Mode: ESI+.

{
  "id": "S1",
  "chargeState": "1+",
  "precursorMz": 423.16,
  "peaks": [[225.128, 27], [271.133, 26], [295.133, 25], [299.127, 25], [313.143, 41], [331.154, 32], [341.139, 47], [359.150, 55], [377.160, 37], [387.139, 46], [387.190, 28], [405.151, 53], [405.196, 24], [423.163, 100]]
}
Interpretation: Reads as calcium adduct ion (CaC16H33NO7S+). This scan alone may not settle the call. (p = 0.80). Retention time: 5.2 min.

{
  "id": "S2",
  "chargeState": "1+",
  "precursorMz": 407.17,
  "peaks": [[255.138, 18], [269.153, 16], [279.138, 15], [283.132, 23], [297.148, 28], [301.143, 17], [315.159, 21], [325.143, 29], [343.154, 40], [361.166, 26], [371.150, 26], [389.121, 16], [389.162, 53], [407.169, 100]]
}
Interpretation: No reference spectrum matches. Formula: undetermined. Retention time: 5.3 min.

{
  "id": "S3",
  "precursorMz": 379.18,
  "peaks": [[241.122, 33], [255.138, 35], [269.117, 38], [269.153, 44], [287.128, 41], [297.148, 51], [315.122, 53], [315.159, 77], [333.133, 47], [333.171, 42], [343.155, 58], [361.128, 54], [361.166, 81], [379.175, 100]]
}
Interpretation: Reads as calcium adduct ion (CaC16H34NO4Cl+). (p = 0.55). Retention time: 5.3 min.

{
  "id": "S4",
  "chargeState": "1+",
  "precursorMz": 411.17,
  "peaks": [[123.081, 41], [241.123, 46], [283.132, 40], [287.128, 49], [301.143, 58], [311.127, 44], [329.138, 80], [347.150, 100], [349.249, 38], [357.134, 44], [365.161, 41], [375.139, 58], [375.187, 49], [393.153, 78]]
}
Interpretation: Reads as calcium adduct ion (CaC16H34NO6Cl+). This scan alone may not settle the call. (p = 0.72). Retention time: 5.3 min.

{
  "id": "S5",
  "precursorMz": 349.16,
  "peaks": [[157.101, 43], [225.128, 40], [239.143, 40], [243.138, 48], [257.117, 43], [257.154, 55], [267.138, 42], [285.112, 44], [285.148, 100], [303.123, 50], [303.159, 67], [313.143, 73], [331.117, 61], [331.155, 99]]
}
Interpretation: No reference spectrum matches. Formula: undetermined. Retention time: 5.3 min.

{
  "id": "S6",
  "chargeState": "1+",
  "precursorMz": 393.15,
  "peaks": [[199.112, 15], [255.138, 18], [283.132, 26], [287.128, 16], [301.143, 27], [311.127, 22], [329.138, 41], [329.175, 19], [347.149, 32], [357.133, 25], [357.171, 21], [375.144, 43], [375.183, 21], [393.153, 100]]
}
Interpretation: Reads as calcium adduct ion (CaC15H31NO6S+). (p = 0.52). Retention time: 5.4 min.

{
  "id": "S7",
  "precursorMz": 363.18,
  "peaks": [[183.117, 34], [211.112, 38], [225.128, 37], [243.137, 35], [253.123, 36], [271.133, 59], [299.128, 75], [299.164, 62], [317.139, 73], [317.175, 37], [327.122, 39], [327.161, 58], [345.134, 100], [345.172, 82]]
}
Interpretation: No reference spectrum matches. Formula: undetermined. Retention time: 5.4 min.

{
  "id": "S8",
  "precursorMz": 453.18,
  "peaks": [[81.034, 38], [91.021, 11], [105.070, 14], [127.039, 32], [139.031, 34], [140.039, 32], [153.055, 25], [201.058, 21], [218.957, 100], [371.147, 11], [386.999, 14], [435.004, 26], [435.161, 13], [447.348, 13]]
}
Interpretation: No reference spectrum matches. Formula: undetermined. Small ions: 153.055 C8H9O3+, 127.039 C6H7O3+, 105.070 C8H9+, 81.034 C5H5O+. Retention time: 5.4 min.

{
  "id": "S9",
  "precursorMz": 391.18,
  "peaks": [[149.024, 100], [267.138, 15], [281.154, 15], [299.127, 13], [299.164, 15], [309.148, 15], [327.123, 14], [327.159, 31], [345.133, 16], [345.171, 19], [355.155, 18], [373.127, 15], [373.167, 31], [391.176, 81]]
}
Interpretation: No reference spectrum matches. Formula: undetermined. Retention time: 5.4 min.

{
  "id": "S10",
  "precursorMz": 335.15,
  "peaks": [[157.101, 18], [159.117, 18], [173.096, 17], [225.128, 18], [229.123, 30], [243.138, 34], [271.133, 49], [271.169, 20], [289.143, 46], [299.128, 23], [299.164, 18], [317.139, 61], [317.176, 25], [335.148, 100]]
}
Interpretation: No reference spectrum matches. Formula: undetermined. Small ions: 159.117 C12H15+. Retention time: 5.4 min.

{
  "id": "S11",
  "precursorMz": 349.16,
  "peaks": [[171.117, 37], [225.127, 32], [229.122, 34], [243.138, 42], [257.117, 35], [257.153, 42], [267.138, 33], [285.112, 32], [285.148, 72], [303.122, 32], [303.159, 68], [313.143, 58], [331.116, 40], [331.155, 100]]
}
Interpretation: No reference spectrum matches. Formula: undetermined. Small ions: 171.117 C13H15+. Retention time: 5.4 min.

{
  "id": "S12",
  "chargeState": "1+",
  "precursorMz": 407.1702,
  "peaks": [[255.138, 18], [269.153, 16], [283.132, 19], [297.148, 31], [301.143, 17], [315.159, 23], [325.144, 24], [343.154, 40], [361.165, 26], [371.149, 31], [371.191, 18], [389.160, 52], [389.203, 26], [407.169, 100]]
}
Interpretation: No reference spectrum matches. Formula: undetermined. Retention time: 5.5 min.

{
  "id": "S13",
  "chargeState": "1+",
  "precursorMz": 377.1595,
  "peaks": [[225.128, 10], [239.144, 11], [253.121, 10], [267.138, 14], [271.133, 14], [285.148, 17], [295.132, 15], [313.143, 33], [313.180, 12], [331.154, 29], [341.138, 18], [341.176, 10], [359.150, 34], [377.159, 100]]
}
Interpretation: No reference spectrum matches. Formula: undetermined. Retention time: 5.5 min.

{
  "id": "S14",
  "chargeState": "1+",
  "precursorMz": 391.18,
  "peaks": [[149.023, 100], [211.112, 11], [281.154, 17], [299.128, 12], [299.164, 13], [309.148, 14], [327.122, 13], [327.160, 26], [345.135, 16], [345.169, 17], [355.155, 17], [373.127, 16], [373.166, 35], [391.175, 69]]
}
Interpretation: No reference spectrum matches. Formula: undetermined. Retention time: 5.5 min.

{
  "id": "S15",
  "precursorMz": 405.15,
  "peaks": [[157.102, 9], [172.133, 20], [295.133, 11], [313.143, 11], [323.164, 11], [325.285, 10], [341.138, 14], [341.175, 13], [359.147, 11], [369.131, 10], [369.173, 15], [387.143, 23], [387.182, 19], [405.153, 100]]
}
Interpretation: Reads as metal adduct ion. (p = 0.58). Retention time: 5.5 min.

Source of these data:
Source given for the study: environmental samples
MS platform: Q Exactive
Method: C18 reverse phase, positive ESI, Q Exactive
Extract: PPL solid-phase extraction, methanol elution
Material: seawater dissolved organic matter
Project: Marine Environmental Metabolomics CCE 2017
